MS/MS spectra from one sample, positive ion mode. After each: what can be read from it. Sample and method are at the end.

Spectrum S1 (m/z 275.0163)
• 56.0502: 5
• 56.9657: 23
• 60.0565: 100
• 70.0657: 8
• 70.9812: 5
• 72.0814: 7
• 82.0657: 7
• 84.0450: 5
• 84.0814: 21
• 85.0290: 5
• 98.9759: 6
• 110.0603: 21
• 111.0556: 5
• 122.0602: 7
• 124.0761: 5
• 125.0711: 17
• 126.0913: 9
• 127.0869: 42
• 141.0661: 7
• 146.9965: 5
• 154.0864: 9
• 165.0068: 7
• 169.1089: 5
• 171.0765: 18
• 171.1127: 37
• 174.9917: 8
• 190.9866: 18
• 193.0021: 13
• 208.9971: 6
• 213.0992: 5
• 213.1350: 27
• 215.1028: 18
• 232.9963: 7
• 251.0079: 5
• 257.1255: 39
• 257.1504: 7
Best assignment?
By mass alone: 111.0556 C5H7N2O+, 70.0657 C4H8N+. Formula: undetermined. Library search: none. Energy setting: 27.5.

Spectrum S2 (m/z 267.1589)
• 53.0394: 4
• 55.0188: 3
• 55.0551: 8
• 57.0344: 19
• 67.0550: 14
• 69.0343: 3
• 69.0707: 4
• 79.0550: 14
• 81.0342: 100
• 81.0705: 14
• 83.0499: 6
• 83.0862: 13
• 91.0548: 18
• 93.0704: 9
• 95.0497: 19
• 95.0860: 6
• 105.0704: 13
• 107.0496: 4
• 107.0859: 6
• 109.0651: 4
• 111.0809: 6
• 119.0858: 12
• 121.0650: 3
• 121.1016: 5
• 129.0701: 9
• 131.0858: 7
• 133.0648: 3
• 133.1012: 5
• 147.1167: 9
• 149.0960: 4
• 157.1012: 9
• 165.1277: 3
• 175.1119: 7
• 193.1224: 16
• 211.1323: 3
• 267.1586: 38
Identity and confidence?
Likely formula C15H22O4 ([M+H]+, ion C15H23O4+). Energy setting: 27.5.
Ranked candidates for C15H22O4 [M+H]+: 14% O=C(CCCCCCCc1ccco1)OCC1CO1 (in silico); 86% something else
Peak formulas, by exact mass: m/z 53.0394 C4H5+; m/z 55.0551 C4H7+; m/z 57.0344 C3H5O+; m/z 67.0550 C5H7+; m/z 69.0707 C5H9+; m/z 79.0550 C6H7+; m/z 81.0342 C5H5O+; m/z 81.0705 C6H9+; m/z 83.0499 C5H7O+; m/z 83.0862 C6H11+; m/z 91.0548 C7H7+; m/z 93.0704 C7H9+; m/z 95.0497 C6H7O+; m/z 95.0860 C7H11+; m/z 105.0704 C8H9+; m/z 107.0496 C7H7O+; m/z 107.0859 C8H11+; m/z 111.0809 C7H11O+; m/z 119.0858 C9H11+; m/z 121.1016 C9H13+; m/z 129.0701 C10H9+; m/z 131.0858 C10H11+; m/z 133.1012 C10H13+; m/z 147.1167 C11H15+; m/z 157.1012 C12H13+; m/z 175.1119 C12H15O+; m/z 193.1224 C12H17O2+; m/z 267.1586 C15H23O4+ precursor

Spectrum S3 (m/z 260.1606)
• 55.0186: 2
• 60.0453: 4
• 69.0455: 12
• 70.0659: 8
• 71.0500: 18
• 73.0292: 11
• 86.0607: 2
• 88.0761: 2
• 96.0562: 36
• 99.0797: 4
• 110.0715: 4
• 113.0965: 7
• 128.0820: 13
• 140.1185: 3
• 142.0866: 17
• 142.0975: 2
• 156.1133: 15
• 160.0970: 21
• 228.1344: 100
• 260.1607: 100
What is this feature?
Best ion formula, uncertain: C11H22N3O4+. Energy setting: 27.5.
Peak formulas, by exact mass: m/z 69.0455 C3H5N2+; m/z 70.0659 C4H8N+; m/z 71.0500 C4H7O+; m/z 73.0292 C3H5O2+; m/z 96.0562 C4H6N3+; m/z 113.0965 C7H13O+; m/z 128.0820 C5H10N3O+; m/z 142.0866 C7H12NO2+; m/z 156.1133 C7H14N3O+; m/z 160.0970 C7H14NO3+; m/z 228.1344 C10H18N3O3+; m/z 260.1607 C11H22N3O4+ precursor

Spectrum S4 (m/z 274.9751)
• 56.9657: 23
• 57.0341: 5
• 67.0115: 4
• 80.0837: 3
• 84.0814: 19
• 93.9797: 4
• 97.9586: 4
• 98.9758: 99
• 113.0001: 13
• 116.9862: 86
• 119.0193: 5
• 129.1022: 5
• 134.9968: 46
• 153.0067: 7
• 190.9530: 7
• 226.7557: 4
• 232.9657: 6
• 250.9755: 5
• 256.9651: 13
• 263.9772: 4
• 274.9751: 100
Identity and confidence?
Reads as inorganic or metal-containing ion. Energy setting: 27.5.

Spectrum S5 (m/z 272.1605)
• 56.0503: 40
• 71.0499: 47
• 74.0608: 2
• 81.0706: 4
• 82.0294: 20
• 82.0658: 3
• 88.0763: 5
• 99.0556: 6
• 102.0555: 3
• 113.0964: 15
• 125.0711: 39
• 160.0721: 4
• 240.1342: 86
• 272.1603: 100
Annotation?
Best ion formula, uncertain: C12H22N3O4+. Energy setting: 27.5.
Peak formulas, by exact mass: m/z 56.0503 C3H6N+; m/z 71.0499 C4H7O+; m/z 81.0706 C6H9+; m/z 82.0294 C4H4NO+; m/z 88.0763 C4H10NO+; m/z 99.0556 C4H7N2O+; m/z 113.0964 C7H13O+; m/z 125.0711 C6H9N2O+; m/z 160.0721 C5H10N3O3+; m/z 240.1342 C11H18N3O3+; m/z 272.1603 C12H22N3O4+ precursor

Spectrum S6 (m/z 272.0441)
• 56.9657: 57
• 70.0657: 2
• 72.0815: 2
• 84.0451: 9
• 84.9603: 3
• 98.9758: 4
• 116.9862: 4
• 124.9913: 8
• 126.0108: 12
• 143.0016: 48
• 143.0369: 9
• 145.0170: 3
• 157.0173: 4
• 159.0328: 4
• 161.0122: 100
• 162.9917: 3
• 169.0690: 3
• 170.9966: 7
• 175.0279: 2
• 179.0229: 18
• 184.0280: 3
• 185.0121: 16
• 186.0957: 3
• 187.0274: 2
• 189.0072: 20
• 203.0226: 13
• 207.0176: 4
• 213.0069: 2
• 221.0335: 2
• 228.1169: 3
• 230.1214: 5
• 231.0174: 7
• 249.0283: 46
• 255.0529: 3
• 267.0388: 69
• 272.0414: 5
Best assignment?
Likely calcium adduct ion: CaC9H14NO6+. Energy setting: 27.5.

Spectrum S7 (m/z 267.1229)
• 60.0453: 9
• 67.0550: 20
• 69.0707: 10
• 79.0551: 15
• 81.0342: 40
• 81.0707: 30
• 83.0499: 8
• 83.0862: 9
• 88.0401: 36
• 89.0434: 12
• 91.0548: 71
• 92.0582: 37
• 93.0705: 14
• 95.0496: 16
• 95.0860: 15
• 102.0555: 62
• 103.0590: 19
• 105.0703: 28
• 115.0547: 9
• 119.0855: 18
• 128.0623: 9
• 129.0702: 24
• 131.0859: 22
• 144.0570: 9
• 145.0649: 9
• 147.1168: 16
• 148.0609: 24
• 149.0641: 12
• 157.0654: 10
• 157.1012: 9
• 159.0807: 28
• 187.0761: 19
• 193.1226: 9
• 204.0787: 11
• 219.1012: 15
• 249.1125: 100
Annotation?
Likely formula C14H18O5 ([M+H]+, ion C14H19O5+). Energy setting: 27.5.
Peak formulas, by exact mass: m/z 67.0550 C5H7+; m/z 69.0707 C5H9+; m/z 79.0551 C6H7+; m/z 81.0342 C5H5O+; m/z 81.0707 C6H9+; m/z 83.0499 C5H7O+; m/z 83.0862 C6H11+; m/z 91.0548 C7H7+; m/z 93.0705 C7H9+; m/z 95.0496 C6H7O+; m/z 95.0860 C7H11+; m/z 105.0703 C8H9+; m/z 115.0547 C9H7+; m/z 119.0855 C9H11+; m/z 129.0702 C10H9+; m/z 131.0859 C10H11+; m/z 145.0649 C10H9O+; m/z 147.1168 C11H15+; m/z 157.0654 C11H9O+; m/z 157.1012 C12H13+; m/z 159.0807 C11H11O+; m/z 187.0761 C12H11O2+; m/z 193.1226 C12H17O2+; m/z 204.0787 C12H12O3+•; m/z 219.1012 C13H15O3+; m/z 249.1125 C14H17O4+

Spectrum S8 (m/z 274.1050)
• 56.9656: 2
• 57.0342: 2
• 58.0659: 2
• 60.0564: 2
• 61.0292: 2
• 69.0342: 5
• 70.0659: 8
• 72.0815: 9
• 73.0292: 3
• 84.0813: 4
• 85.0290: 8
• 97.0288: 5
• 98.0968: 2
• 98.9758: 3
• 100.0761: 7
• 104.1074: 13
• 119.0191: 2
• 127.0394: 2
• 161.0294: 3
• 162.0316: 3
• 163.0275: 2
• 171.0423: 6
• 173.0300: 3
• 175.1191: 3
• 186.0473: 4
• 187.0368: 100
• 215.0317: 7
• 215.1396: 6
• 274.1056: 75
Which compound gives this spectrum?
Best ion formula, uncertain: C13H17NNaO4+. Energy setting: 27.5.
Peak formulas, by exact mass: m/z 69.0342 C4H5O+; m/z 70.0659 C4H8N+; m/z 72.0815 C4H10N+; m/z 85.0290 C4H5O2+; m/z 97.0288 C5H5O2+; m/z 100.0761 C5H10NO+; m/z 104.1074 C5H14NO+; m/z 171.0423 C9H8NaO2+; m/z 187.0368 C9H8NaO3+; m/z 215.0317 C10H8NaO4+; m/z 274.1056 C13H17NNaO4+ precursor

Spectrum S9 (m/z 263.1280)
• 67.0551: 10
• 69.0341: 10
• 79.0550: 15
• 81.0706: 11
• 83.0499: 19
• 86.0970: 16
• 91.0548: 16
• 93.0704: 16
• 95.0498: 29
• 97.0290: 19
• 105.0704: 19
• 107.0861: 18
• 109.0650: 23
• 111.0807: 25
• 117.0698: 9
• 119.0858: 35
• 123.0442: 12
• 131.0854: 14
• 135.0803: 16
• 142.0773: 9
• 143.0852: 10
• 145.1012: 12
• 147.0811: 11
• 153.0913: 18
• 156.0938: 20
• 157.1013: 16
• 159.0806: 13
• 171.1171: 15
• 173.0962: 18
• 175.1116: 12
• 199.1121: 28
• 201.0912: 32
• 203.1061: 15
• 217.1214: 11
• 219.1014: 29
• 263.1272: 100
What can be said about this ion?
Losses from the precursor: C2H4O2 to 203.1061, CH2O2 + H2O to 199.1121, C5H8O4 to 131.0854, C6H10O4 to 117.0698. By mass alone: 171.1171 C13H15+, 157.1013 C12H13+, 153.0913 C9H13O2+, 145.1012 C11H13+, 143.0852 C11H11+, 135.0803 C9H11O+, 131.0854 C10H11+, 123.0442 C7H7O2+, 119.0858 C9H11+, 117.0698 C9H9+, 111.0807 C7H11O+, 109.0650 C7H9O+, 107.0861 C8H11+, 105.0704 C8H9+, 97.0290 C5H5O2+, 93.0704 C7H9+, 91.0548 C7H7+, 86.0970 C5H12N+. Commonly read as 91.0548 (benzyl or tropylium), 86.0970 (leucine or isoleucine immonium), though other structures fit. Formula: undetermined. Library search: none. Energy setting: 27.5.

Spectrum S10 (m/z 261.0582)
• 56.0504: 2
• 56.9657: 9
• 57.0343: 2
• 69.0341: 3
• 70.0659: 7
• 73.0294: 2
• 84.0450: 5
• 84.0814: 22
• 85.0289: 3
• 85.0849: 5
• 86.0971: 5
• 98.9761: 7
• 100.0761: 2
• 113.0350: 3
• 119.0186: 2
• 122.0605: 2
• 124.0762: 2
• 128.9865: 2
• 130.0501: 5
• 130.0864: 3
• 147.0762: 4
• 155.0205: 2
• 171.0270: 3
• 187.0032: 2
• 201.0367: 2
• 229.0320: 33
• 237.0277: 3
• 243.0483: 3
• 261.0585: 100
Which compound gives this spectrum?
Losses from the precursor: H2O to 243.0483, CH4O to 229.0320. By mass alone: 130.0501 C5H8NO3+, 113.0350 C4H5N2O2+, 85.0289 C4H5O2+. Formula: undetermined. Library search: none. Energy setting: 27.5.

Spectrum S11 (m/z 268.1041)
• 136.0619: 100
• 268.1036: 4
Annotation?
Likely Adenosine, Nc1ncnc2c1ncn2C1OC(CO)C(O)C1O (C10H13N5O4, [M+H]+). Energy setting: 27.5.
Ranked candidates for C10H13N5O4 [M+H]+: 84% Adenosine, Nc1ncnc2c1ncn2C1OC(CO)C(O)C1O; 16% something else
Peak formulas, by exact mass: m/z 136.0619 C5H6N5+ protonated adenine; m/z 268.1036 C10H14N5O4+ precursor

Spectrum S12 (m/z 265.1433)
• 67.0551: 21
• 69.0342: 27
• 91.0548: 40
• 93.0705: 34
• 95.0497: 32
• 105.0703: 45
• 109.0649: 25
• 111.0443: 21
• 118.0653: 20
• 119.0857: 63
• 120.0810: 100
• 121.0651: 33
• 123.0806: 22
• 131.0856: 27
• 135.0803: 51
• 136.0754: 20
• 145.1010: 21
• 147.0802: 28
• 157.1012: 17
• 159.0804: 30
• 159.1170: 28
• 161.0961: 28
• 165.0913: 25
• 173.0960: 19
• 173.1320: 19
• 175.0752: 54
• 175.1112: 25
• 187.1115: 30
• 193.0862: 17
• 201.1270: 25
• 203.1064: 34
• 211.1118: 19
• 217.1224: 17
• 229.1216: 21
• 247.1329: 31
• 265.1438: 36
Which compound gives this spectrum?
Losses from the precursor: H2O to 247.1329, 2 H2O to 229.1216, CH2O2 + H2O to 201.1270, C6H10O4 to 119.0857. By mass alone: 165.0913 C10H13O2+, 159.1170 C12H15+, 157.1012 C12H13+, 147.0802 C10H11O+, 145.1010 C11H13+, 135.0803 C9H11O+, 131.0856 C10H11+, 123.0806 C8H11O+, 121.0651 C8H9O+, 120.0810 C8H10N+, 119.0857 C9H11+, 118.0653 C8H8N+, 111.0443 C6H7O2+, 109.0649 C7H9O+, 105.0703 C8H9+, 95.0497 C6H7O+, 93.0705 C7H9+, 91.0548 C7H7+. Commonly read as 120.0810 (phenylalanine immonium), 91.0548 (benzyl or tropylium), though other structures fit. Formula: undetermined. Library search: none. Energy setting: 27.5.

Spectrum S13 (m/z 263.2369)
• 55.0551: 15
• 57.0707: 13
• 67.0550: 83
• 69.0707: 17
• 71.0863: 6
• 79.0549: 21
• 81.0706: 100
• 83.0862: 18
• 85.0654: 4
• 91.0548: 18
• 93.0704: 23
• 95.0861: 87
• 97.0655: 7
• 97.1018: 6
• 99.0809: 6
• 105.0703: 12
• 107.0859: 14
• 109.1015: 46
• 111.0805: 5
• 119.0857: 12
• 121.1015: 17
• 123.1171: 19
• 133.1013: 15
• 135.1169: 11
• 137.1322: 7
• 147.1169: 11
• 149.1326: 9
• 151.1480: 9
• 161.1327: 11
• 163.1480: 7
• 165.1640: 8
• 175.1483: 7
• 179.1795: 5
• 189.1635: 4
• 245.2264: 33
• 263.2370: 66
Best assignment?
The ion is C18H31O+. Likely class: Fatty Acyls. Energy setting: 27.5.
Peak formulas, by exact mass: m/z 55.0551 C4H7+; m/z 57.0707 C4H9+; m/z 67.0550 C5H7+; m/z 69.0707 C5H9+; m/z 71.0863 C5H11+; m/z 79.0549 C6H7+; m/z 81.0706 C6H9+; m/z 83.0862 C6H11+; m/z 85.0654 C5H9O+; m/z 91.0548 C7H7+; m/z 93.0704 C7H9+; m/z 95.0861 C7H11+; m/z 97.0655 C6H9O+; m/z 97.1018 C7H13+; m/z 99.0809 C6H11O+; m/z 105.0703 C8H9+; m/z 107.0859 C8H11+; m/z 109.1015 C8H13+; m/z 111.0805 C7H11O+; m/z 119.0857 C9H11+; m/z 121.1015 C9H13+; m/z 123.1171 C9H15+; m/z 133.1013 C10H13+; m/z 135.1169 C10H15+; m/z 137.1322 C10H17+; m/z 147.1169 C11H15+; m/z 149.1326 C11H17+; m/z 151.1480 C11H19+; m/z 161.1327 C12H17+; m/z 163.1480 C12H19+; m/z 165.1640 C12H21+; m/z 175.1483 C13H19+; m/z 179.1795 C13H23+; m/z 189.1635 C14H21+; m/z 245.2264 C18H29+; m/z 263.2370 C18H31O+ precursor

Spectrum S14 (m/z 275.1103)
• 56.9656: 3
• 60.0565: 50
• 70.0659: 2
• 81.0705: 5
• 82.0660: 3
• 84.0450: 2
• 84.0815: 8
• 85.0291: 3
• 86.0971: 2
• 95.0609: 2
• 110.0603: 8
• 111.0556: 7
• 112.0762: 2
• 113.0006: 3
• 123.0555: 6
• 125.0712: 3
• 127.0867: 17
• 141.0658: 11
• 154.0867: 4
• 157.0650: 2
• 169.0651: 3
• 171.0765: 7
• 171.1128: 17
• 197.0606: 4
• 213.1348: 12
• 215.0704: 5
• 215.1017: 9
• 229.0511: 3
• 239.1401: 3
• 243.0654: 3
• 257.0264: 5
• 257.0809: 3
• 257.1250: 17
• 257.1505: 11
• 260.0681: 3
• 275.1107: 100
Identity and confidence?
By mass alone: 171.1128 C8H15N2O2+, 171.0765 C7H11N2O3+, 154.0867 C8H12NO2+, 141.0658 C6H9N2O2+, 127.0867 C6H11N2O+, 125.0712 C6H9N2O+, 123.0555 C6H7N2O+, 111.0556 C5H7N2O+, 110.0603 C6H8NO+. Formula: undetermined. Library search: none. Energy setting: 27.5.

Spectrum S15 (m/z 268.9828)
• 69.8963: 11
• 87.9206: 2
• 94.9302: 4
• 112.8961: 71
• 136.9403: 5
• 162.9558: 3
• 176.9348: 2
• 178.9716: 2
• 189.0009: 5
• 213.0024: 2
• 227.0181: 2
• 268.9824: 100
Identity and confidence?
Reads as inorganic or metal-containing ion. Energy setting: 27.5.

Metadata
Source given for the study: Wisteria sinensis
Mass spectrometer: Q Exactive
Study: Reference metabolome of Wisteria sinensis, several tissues, redundant spectra removed
